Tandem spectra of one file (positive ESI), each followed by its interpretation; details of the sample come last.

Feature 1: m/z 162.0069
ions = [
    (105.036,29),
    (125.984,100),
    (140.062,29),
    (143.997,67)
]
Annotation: Likely inorganic or metal-containing ion. This scan alone may not settle the call. RT 361 s.

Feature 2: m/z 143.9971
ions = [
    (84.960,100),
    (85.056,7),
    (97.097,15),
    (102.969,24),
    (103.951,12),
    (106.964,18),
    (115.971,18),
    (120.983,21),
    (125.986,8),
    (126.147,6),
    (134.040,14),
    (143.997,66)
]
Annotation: Likely inorganic or metal-containing ion. RT 361 s.

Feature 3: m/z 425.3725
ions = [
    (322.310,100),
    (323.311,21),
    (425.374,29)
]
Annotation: [M+H]+ of C25H48N2O3; a weak lead is CCCCCCCCC=CCCCCCCCC(=O)NCCC[N+](C)(C)CC(=O)[O-] or something close to it. RT 362 s.
Peak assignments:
  322.310 = C21H40NO+
  425.374 = C25H49N2O3+ precursor
Candidates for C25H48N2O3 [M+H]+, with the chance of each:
  CCCCCCCCC=CCCCCCCCC(=O)NCCC[N+](C)(C)CC(=O)[O-] 0.69
  not listed 0.31

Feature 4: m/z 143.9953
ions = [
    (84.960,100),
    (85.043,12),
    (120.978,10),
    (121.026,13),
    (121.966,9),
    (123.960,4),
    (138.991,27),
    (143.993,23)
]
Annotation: Likely inorganic or metal-containing ion. RT 362 s.

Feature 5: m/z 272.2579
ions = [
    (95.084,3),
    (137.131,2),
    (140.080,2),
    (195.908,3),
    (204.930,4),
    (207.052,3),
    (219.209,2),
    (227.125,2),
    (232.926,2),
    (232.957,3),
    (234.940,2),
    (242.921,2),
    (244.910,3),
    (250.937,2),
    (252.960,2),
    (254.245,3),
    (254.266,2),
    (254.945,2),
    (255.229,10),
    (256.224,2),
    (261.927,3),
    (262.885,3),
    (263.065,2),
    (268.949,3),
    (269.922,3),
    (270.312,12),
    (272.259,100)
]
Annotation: Tentative composition C16H34NO2+. RT 364 s.

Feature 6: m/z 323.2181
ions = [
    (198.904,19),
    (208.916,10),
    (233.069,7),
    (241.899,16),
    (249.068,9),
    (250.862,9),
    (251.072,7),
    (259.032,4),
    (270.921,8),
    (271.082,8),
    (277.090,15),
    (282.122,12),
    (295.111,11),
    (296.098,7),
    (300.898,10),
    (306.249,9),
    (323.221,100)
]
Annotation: Tentative composition C17H32NaO4+. Another ion of the same compound would help confirm this. RT 365 s.

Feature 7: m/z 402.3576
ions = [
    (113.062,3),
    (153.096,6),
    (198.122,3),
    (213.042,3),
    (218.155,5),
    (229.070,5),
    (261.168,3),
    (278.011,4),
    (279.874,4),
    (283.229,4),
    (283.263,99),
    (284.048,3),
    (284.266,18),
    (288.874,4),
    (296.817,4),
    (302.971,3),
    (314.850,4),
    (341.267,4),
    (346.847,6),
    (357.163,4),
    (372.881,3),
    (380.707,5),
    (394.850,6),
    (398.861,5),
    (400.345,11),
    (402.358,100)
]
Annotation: [M]+ of C23H48NO4; a weak lead is 2-hexadecanoyloxyethyl-bis(2-hydroxyethyl)-methylazanium, CCCCCCCCCCCCCCCC(=O)OCC[N+](C)(CCO)CCO or something close to it. This scan alone may not settle the call. RT 366 s.
Peak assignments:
  283.263 = C18H35O2+
  402.358 = C23H48NO4+ precursor
Candidates, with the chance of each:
  2-hexadecanoyloxyethyl-bis(2-hydroxyethyl)-methylazanium, CCCCCCCCCCCCCCCC(=O)OCC[N+](C)(CCO)CCO as [M]+ 0.64
  2-[2-[2-(methylamino)ethoxy]ethoxy]ethyl hexadecanoate, CCCCCCCCCCCCCCCC(=O)OCCOCCOCCNC as [M+H]+ 0.03
  not listed 0.33

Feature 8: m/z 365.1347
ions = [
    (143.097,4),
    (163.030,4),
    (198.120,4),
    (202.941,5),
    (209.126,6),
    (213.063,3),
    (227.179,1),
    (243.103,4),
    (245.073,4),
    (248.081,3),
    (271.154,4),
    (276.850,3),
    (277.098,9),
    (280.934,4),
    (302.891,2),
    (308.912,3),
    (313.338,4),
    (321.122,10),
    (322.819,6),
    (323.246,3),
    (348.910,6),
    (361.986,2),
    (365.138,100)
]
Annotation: Tentative composition C20H22NaO5+. Another ion of the same compound would help confirm this. RT 367 s.

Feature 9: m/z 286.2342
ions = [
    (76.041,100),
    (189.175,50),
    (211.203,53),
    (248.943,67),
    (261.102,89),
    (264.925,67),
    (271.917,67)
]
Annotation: Composition C16H32NO3+; not identified further. This scan alone may not settle the call. RT 368 s.

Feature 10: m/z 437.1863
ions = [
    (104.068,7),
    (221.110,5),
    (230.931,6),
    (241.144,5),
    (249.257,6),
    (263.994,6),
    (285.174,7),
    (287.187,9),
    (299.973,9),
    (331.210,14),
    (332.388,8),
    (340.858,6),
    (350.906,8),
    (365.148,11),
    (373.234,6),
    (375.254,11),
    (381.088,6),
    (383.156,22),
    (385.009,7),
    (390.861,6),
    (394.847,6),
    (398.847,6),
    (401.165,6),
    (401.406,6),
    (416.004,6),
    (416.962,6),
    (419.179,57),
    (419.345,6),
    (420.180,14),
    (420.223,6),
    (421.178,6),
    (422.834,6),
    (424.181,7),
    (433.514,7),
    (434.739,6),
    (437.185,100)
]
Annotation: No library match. Ranked ion formulas (unconfirmed): C20H29N4O5S+ 0.09. Mass differences fit H2O to 419.179, 3 H2O to 383.156. RT 371 s.

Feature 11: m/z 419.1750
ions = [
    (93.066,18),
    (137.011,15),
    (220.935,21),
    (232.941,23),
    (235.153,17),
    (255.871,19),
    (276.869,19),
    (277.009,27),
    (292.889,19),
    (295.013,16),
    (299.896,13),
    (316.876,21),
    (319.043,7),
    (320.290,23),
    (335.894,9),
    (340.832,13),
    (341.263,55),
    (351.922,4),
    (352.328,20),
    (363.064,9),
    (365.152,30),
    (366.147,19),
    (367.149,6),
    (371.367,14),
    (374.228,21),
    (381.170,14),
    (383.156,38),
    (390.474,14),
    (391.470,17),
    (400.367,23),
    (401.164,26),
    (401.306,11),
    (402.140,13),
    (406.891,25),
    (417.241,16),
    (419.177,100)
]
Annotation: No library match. Formula: undetermined. Mass differences fit H2O to 401.164, 2 H2O to 383.156. RT 371 s.

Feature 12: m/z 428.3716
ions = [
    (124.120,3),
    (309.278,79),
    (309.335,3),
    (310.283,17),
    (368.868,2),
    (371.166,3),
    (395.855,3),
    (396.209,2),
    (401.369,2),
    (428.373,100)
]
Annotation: Composition C25H50NO4+; not identified further. This scan alone may not settle the call. RT 372 s.
Peak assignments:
  309.278 = C20H37O2+
  428.373 = C25H50NO4+ precursor

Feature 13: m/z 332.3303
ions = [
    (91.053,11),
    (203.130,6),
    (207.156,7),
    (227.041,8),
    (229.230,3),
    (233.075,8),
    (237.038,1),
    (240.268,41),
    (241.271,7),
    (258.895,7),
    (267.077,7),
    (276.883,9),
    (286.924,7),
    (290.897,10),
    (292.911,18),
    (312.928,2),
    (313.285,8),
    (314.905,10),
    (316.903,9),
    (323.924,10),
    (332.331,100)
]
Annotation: Benzyl-dimethyl-tetradecylammonium, CCCCCCCCCCCCCC[N+](C)(C)Cc1ccccc1 or a close isomer (C23H42N, [M]+). RT 378 s.

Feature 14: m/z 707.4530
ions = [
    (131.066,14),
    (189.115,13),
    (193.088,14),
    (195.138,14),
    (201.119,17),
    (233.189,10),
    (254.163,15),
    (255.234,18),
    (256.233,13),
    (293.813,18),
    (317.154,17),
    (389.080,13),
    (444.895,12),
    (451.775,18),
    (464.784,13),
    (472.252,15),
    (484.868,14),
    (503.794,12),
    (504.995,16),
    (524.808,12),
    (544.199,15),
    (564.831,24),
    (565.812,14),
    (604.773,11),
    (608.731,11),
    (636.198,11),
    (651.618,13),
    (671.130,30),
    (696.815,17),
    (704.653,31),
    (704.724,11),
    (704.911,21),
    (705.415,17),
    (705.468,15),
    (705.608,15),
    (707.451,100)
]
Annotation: Tentative composition C34H68NaO13+. Another ion of the same compound would help confirm this. Much of the strong signal is not assigned to this ion. RT 378 s.

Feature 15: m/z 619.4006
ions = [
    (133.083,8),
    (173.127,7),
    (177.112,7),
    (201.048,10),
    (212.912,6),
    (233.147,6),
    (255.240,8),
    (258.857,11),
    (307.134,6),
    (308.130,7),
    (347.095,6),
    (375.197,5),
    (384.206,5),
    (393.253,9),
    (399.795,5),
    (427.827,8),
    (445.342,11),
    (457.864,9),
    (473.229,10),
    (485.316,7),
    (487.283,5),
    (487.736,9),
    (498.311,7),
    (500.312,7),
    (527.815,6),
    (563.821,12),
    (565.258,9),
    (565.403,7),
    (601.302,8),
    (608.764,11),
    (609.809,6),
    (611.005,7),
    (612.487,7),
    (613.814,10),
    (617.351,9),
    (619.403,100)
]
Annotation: Tentative composition C30H60NaO11+. Another ion of the same compound would help confirm this. RT 379 s.

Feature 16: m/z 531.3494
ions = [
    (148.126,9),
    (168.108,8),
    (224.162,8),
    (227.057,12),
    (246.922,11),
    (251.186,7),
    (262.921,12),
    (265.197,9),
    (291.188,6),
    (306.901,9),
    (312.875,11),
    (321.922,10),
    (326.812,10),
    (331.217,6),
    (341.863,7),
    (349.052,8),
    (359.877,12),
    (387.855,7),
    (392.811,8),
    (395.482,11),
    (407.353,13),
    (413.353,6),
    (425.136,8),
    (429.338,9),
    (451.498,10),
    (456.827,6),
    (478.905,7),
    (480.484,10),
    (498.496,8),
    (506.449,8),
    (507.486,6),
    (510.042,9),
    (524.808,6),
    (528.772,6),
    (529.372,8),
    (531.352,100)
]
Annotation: Composition C26H52NaO9+; not identified further. Another ion of the same compound would help confirm this. RT 380 s.

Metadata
Source: Homo sapiens
Acquired on: maXis
Preparation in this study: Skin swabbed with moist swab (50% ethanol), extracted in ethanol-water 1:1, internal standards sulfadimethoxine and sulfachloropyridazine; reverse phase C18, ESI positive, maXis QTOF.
Extract: ethanol-water 1:1
Material: facial skin swab
Clinical group: healthy
Method: C18 reverse phase, ESI positive, maXis
Study: Shiseido skin samples
Tags: skin, beauty products
